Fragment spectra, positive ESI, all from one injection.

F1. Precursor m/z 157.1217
over 25% at m/z 69.0704 [C5H9+ (C4H8O2 lost)],79.0547 [C6H7+ (C3H10O2 lost)],81.0702 [C6H9+ (C3H8O2 lost)],93.0702 [C7H9+ (C2H8O2 lost)],95.0859 [C7H11+ (C2H6O2 lost)],97.0650 [C6H9O+ (C3H8O lost)],97.1013 [C7H13+ (C2H4O2 lost)],111.0804 [C7H11O+ (C2H6O lost)],111.9684,121.1010 [C9H13+ (2 H2O lost)],139.0745,139.1111 [C9H15O+ (H2O lost)].
5 to 25% at m/z 55.0549 [C4H7+],57.0704 [C4H9+],67.0546 [C5H7+ (C4H10O2 lost)],70.9425,71.0496 [C4H7O+ (C5H10O lost)],74.9380,83.0496 [C5H7O+ (C4H10O lost)],83.0860 [C6H11+ (C3H6O2 lost)],99.0443 [C5H7O2+ (C4H10 lost)],102.0912,106.9923,111.1169 [C8H15+ (CH2O2 lost)],113.9637,115.9641,129.9787,139.9633,157.1227 [C9H17O2+ (precursor)].
up to 5% at m/z 68.9976,78.9975,95.0495 [C6H7O+ (C3H10O lost)],99.0805 [C6H11O+ (C3H6O lost)],109.9890,115.0391,129.0181.
ID: C9H17O2+; most likely C9H16O2 as [M+H]+. No structure assigned. Retention time: 1.8 min.
Structure candidates for C9H16O2 [M+H]+, most likely first: 11% Delta-nonalactone, CCCCC1CCCC(=O)O1 | 7% Hept-trans-2-en-1-yl acetate, CCCCC=CCOC(C)=O | 7% Allyl hexanoate, C=CCOC(=O)CCCCC | 4% hex-2-en-1-yl propanoate, CCCC=CCOC(=O)CC | 71% not listed

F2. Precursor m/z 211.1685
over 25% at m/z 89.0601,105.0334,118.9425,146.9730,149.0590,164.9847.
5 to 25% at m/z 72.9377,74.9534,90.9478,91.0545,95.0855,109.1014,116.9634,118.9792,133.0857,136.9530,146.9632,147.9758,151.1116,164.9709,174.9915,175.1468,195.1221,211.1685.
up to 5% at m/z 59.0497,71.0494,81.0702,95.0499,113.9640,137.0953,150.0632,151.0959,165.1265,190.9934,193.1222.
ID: C13H23O2+; most likely C13H22O2 as [M+H]+. No structure assigned. Much of the strong signal is not assigned to this ion. Retention time: 1.8 min.

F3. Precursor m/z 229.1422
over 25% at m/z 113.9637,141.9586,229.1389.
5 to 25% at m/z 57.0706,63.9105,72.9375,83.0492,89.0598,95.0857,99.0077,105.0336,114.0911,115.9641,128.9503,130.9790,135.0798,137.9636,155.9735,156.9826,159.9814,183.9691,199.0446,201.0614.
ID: By mass alone: 99.0077 C4H3O3+, 95.0857 C7H11+, 89.0598 C4H9O2+, 57.0706 C4H9+. No formula scored well. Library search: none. Retention time: 1.8 min.

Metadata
The study covers: Bacteria, Fungi
Acquired on: Q Exactive Plus
Setting: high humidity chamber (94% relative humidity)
Material: building material coupon swab
Project: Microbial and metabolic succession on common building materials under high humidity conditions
